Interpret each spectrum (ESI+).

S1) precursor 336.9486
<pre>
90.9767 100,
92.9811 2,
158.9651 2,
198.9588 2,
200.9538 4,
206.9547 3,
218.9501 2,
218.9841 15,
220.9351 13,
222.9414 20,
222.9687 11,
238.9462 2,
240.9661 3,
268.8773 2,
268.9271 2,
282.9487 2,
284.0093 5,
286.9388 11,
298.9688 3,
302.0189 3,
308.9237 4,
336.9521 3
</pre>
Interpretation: Reads as inorganic or metal-containing ion. (p = 0.80). RT 34 s.

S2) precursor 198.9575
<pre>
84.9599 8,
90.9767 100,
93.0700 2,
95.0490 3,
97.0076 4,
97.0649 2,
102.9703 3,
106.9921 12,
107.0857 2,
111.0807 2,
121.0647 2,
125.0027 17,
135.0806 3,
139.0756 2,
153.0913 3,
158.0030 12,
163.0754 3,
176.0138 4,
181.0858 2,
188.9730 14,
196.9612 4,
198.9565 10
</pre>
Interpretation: Reads as inorganic or metal-containing ion. A better scan would help confirm this. (p = 0.78). RT 35 s.

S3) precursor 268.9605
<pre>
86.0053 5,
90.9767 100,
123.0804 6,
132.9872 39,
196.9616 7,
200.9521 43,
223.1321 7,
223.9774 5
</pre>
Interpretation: Reads as inorganic or metal-containing ion. (p = 0.80). RT 36 s.

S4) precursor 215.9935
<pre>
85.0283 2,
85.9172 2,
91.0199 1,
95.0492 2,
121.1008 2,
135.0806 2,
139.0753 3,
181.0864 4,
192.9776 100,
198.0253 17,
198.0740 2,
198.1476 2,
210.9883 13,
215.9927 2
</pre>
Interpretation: Reads as inorganic or metal-containing ion. (p = 0.80). RT 36 s.

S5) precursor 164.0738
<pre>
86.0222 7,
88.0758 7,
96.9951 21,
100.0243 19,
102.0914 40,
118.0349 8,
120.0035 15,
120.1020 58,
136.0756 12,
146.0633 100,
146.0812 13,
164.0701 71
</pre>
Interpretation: Tentative composition C6H14NO2S+. This ion alone may not settle the call. (p = 0.58). RT 36 s.
Peak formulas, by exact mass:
  146.0633 C6H12NOS+ loss of H2O
  120.1020 C5H14NO2+ loss of CS
  102.0914 C5H12NO+ loss of CH2OS
  88.0758 C4H10NO+ loss of C2H4OS

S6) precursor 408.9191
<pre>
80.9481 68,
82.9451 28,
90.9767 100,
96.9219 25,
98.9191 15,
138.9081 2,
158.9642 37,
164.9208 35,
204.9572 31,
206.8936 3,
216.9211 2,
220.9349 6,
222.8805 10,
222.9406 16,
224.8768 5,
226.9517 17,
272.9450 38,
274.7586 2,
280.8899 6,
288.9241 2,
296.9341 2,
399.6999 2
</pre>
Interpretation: Reads as inorganic or metal-containing ion. (p = 0.80). RT 37 s.

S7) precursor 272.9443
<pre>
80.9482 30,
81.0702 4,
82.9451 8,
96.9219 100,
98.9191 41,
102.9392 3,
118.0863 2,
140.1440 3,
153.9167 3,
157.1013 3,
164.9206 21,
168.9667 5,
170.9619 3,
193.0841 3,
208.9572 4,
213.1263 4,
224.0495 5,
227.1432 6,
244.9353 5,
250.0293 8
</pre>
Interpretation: Reads as inorganic or metal-containing ion. (p = 0.80). RT 37 s.

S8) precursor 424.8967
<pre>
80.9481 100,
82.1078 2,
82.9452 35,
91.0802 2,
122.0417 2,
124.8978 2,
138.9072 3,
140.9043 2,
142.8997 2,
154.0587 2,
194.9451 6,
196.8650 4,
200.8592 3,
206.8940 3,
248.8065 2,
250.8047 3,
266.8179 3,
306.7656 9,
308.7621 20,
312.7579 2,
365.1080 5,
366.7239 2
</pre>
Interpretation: Reads as inorganic or metal-containing ion. (p = 0.80). RT 38 s.

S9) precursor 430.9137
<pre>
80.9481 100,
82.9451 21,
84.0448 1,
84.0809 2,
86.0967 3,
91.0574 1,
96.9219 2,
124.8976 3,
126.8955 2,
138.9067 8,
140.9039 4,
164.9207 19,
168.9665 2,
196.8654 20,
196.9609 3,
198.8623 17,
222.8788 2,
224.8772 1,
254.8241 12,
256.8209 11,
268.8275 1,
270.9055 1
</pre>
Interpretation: Reads as inorganic or metal-containing ion. (p = 0.80). RT 38 s.

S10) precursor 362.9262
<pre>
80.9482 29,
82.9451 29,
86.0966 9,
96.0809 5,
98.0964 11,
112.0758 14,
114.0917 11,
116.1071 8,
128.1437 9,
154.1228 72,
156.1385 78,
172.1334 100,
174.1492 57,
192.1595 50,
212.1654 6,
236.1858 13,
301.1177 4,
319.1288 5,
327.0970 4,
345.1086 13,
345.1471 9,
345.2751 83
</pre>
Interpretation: Reads as inorganic or metal-containing ion. A better scan would help confirm this. (p = 0.78). RT 38 s.

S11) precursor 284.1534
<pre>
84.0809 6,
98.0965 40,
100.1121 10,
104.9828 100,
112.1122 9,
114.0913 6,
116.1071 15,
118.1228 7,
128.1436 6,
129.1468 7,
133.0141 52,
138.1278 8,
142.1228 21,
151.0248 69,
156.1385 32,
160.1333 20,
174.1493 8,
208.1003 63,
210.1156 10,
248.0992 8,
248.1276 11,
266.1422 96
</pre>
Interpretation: Losses from the precursor: H2O to 266.1422. Low-mass fragments fit 174.1493 C9H20NO2+, 160.1333 C8H18NO2+, 156.1385 C9H18NO+, 142.1228 C8H16NO+, 138.1278 C9H16N+, 128.1436 C8H18N+, 118.1228 C6H16NO+, 116.1071 C6H14NO+, 114.0913 C6H12NO+, 112.1122 C7H14N+, 100.1121 C6H14N+, 98.0965 C6H12N+, 84.0809 C5H10N+. RT 40 s.

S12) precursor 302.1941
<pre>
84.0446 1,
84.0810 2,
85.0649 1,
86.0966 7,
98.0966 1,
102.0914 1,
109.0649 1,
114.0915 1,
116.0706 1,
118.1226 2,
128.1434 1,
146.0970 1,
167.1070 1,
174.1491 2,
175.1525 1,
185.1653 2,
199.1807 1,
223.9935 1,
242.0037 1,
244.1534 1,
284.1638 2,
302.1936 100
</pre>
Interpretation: Tentative composition C13H29NNaO5+. This ion alone may not settle the call. (p = 0.79). RT 40 s.
Peak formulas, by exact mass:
  302.1936 precursor
  174.1491 C9H20NO2+
  167.1070 C10H15O2+
  146.0970 C10H12N+
  128.1434 C8H18N+
  118.1226 C6H16NO+
  116.0706 C5H10NO2+
  114.0915 C6H12NO+
  109.0649 C7H9O+
  102.0914 C5H12NO+
  98.0966 C6H12N+
  86.0966 C5H12N+
  85.0649 C5H9O+
  84.0810 C5H10N+
  84.0446 C4H6NO+

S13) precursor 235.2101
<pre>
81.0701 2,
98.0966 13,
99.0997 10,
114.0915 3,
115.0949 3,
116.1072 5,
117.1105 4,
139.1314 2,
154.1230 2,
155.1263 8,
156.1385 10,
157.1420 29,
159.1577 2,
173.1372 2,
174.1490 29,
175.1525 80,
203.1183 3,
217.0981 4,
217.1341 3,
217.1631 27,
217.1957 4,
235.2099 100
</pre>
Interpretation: Composition C12H28NO3+; not identified further. What was isolated is the M+1 isotope of that ion. RT 42 s.

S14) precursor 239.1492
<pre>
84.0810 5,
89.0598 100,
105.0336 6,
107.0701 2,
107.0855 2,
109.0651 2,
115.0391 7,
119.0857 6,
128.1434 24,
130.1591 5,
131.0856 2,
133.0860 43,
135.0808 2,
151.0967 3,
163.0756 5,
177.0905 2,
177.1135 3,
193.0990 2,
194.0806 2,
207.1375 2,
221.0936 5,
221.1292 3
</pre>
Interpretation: Likely pentaethylene glycol, OCCOCCOCCOCCOCCO (C10H22O6, [M+H]+). Class: Organooxygen compounds. (p = 0.81). RT 43 s.
Structure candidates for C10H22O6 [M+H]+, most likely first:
  0.81 pentaethylene glycol, OCCOCCOCCOCCOCCO
  0.19 none of these
Peak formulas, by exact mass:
  133.0860 C6H13O3+ (*CCOCCOCCO)
  119.0857 C9H11+
  115.0391 C5H7O3+
  105.0336 C7H5O+
  89.0598 C4H9O2+ (*CCOCCO)

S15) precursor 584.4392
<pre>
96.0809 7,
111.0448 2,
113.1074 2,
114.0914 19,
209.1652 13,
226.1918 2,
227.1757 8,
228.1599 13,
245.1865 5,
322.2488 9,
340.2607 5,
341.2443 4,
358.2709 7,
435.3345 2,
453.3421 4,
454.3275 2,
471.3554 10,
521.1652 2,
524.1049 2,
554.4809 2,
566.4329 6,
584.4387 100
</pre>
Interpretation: Likely NCCCCCC(=O)NCCCCCC(=O)NCCCCCC(=O)NCCCCCC(=O)NCCCCCC(=O)O (C30H57N5O6, [M+H]+). Class: Fatty Acyls. (p = 0.80). RT 44 s.
Structure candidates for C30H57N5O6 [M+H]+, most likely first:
  0.80 NCCCCCC(=O)NCCCCCC(=O)NCCCCCC(=O)NCCCCCC(=O)NCCCCCC(=O)O
  0.20 none of these
Peak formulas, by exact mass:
  584.4387 precursor
  471.3554 C24H47N4O5+ (*NCCCCCC(=O)NCCCCCC(=O)NCCCCCC(=O)NCCCCCC(=O)O)
  454.3275 C24H44N3O5+ (*CCCCCC(=O)NCCCCCC(=O)NCCCCCC(=O)NCCCCCC(=O)O)
  358.2709 C18H36N3O4+ (*NCCCCCC(=O)NCCCCCC(=O)NCCCCCC(=O)O)
  341.2443 C18H33N2O4+ (*CCCCCC(=O)NCCCCCC(=O)NCCCCCC(=O)O)
  340.2607 C18H34N3O3+ (*C(=O)CCCCCNC(=O)CCCCCNC(=O)CCCCCN)
  322.2488 C18H32N3O2+
  245.1865 C12H25N2O3+ (*NCCCCCC(=O)NCCCCCC(=O)O)
  228.1599 C12H22NO3+ (*CCCCCC(=O)NCCCCCC(=O)O)
  227.1757 C12H23N2O2+ (*C(=O)CCCCCNC(=O)CCCCCN)
  226.1918 C12H24N3O+
  209.1652 C12H21N2O+
  114.0914 C6H12NO+ (*C(=O)CCCCCN)
  113.1074 C6H13N2+
  111.0448 C6H7O2+
  96.0809 C6H10N+

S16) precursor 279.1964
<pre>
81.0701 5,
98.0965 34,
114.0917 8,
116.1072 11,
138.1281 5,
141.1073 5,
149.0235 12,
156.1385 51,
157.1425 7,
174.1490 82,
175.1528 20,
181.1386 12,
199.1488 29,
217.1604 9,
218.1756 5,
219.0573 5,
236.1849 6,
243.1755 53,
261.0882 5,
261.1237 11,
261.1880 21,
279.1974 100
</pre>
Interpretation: Losses from the precursor: 2 H2O to 243.1755. Low-mass fragments fit 156.1385 C9H18NO+, 116.1072 C6H14NO+, 114.0917 C6H12NO+, 98.0965 C6H12N+, 81.0701 C6H9+. RT 47 s.

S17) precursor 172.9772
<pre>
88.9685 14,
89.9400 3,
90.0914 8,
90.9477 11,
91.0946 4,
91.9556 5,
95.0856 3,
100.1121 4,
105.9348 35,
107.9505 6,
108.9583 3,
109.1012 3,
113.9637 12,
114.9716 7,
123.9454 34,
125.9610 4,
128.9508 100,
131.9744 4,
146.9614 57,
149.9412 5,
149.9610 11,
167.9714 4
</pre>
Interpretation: Reads as inorganic or metal-containing ion. (p = 0.80). RT 50 s.

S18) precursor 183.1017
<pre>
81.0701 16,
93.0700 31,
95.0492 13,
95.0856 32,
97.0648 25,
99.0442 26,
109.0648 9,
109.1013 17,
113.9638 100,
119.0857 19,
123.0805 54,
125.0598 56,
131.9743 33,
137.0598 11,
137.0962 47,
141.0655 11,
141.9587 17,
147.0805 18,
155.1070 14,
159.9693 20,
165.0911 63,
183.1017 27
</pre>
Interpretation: Ion C10H15O3+, likely [M+H]+ of C10H14O3; structure open. (p = 0.83). RT 51 s.
Peak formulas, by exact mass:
  183.1017 precursor
  165.0911 C10H13O2+ loss of H2O
  155.1070 C9H15O2+ loss of CO
  147.0805 C10H11O+ loss of 2 H2O
  137.0962 C9H13O+ loss of CH2O2
  137.0598 C8H9O2+ loss of C2H6O
  125.0598 C7H9O2+ loss of C3H6O
  123.0805 C8H11O+ loss of C2H4O2
  119.0857 C9H11+ loss of CH2O2 + H2O
  109.1013 C8H13+ loss of C2H2O3
  109.0648 C7H9O+ loss of C3H6O2
  99.0442 C5H7O2+ loss of C5H8O
  97.0648 C6H9O+ loss of C4H6O2
  95.0856 C7H11+ loss of C3H4O3
  95.0492 C6H7O+ loss of C4H8O2
  93.0700 C7H9+ loss of C3H6O3
  81.0701 C6H9+

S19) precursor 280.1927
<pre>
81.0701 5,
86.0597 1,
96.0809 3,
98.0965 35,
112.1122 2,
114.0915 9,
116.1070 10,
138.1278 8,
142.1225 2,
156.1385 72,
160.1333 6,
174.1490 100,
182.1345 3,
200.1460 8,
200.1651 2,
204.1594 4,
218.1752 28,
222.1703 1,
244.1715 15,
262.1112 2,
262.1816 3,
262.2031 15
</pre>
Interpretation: Losses from the precursor: 2 H2O to 244.1715. Low-mass fragments fit 174.1490 C9H20NO2+, 160.1333 C8H18NO2+, 156.1385 C9H18NO+, 138.1278 C9H16N+, 116.1070 C6H14NO+, 114.0915 C6H12NO+, 98.0965 C6H12N+. RT 55 s.

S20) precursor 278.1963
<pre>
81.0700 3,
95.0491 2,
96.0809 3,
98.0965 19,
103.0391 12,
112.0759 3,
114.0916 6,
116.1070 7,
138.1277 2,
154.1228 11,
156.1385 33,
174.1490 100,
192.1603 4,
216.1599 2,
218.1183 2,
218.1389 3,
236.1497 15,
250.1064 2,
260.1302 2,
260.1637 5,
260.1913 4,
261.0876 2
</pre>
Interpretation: Ion C13H28NO5+, likely [M+H]+ of C13H27NO5; structure open. (p = 0.88). RT 56 s.
Peak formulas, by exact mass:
  236.1497 C10H22NO5+ loss of C3H6
  174.1490 C9H20NO2+
  156.1385 C9H18NO+
  116.1070 C6H14NO+
  114.0916 C6H12NO+
  103.0391 C4H7O3+
  98.0965 C6H12N+

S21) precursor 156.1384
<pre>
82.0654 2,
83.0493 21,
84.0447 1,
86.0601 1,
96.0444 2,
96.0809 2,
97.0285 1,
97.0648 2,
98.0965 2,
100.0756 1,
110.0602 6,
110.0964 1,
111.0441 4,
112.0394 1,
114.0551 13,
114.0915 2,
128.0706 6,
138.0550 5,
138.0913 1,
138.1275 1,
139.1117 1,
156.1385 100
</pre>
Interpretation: Composition C9H18NO+; not identified further. May be an in-source fragment. RT 56 s.

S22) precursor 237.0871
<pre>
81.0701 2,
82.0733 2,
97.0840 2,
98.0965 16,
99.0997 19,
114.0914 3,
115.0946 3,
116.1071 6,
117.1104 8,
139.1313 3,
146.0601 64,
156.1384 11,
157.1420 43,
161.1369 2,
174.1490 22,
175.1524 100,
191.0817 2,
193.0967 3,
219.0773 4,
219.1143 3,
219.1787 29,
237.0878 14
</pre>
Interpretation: Composition C11H13N2O4+; not identified further. A better scan would help confirm this. RT 59 s.

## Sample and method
Source given for the study: environmental samples
MS platform: Q Exactive
Study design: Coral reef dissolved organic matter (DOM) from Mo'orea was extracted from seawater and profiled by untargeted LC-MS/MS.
Setting: coral reef, Mo'orea
Method: Q Exactive LC-MS/MS, PPL extract
Material: seawater DOM (PPL extract)
Project: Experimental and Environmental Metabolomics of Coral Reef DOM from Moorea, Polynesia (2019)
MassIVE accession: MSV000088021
